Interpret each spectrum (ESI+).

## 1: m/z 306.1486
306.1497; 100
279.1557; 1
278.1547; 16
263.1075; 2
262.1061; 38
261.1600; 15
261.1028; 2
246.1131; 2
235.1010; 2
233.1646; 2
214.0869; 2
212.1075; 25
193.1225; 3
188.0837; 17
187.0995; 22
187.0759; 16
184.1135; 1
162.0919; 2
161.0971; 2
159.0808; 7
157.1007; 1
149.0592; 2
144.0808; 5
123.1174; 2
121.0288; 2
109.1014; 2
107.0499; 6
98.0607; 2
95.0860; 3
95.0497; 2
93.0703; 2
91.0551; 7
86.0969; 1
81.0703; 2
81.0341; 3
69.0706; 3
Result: Neutral losses: CO to 278.1547. Small ions: 144.0808 C10H10N+, 123.1174 C9H15+, 107.0499 C7H7O+, 98.0607 C5H8NO+, 95.0860 C7H11+, 91.0551 C7H7+, 81.0703 C6H9+, 81.0341 C5H5O+, 69.0706 C5H9+. Commonly read as 91.0551 (benzyl or tropylium), though other structures fit. No formula scored well. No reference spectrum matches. Observed at 12.0 min.

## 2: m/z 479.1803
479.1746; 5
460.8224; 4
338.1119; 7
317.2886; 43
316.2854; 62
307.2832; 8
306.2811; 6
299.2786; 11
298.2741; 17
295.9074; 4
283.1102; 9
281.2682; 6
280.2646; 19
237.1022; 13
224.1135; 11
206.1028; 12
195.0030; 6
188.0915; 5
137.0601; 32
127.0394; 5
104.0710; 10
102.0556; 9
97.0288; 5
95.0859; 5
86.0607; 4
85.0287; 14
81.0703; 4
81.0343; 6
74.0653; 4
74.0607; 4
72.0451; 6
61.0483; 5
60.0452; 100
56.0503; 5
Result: Small ions: 104.0710 C4H10NO2+, 102.0556 C4H8NO2+, 97.0288 C5H5O2+, 85.0287 C4H5O2+, 81.0343 C5H5O+, 72.0451 C3H6NO+, 60.0452 C2H6NO+, 56.0503 C3H6N+. No formula scored well. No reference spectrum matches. Observed at 12.0 min.

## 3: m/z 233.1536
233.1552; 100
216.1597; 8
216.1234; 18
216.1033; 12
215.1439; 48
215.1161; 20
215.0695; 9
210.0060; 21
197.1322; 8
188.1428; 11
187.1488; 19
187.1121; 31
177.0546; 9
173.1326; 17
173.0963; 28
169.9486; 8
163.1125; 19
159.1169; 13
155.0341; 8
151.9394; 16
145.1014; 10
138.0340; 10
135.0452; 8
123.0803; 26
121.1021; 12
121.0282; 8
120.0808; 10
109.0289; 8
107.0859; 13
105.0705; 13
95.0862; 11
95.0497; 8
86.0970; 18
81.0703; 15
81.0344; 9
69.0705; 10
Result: Neutral losses: H2O to 215.1439, CH2O2 to 187.1488, C2H6O to 187.1121, C2H4O2 to 173.1326. Small ions: 173.1326 C13H17+, 163.1125 C11H15O+, 159.1169 C12H15+, 145.1014 C11H13+, 121.1021 C9H13+, 109.0289 C6H5O2+, 107.0859 C8H11+, 105.0705 C8H9+, 95.0862 C7H11+, 95.0497 C6H7O+, 86.0970 C5H12N+, 81.0703 C6H9+, 81.0344 C5H5O+, 69.0705 C5H9+. Commonly read as 86.0970 (leucine or isoleucine immonium), though other structures fit. No formula scored well. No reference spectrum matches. Observed at 12.0 min.

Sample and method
Source given for the study: cereal vinegar sediment (food)
Mass spectrometer: Q Exactive HF-X
Material: cereal vinegar sediment
Extract: 80% methanol
Method: positive mode, HSS T3, Q Exactive HF-X
Data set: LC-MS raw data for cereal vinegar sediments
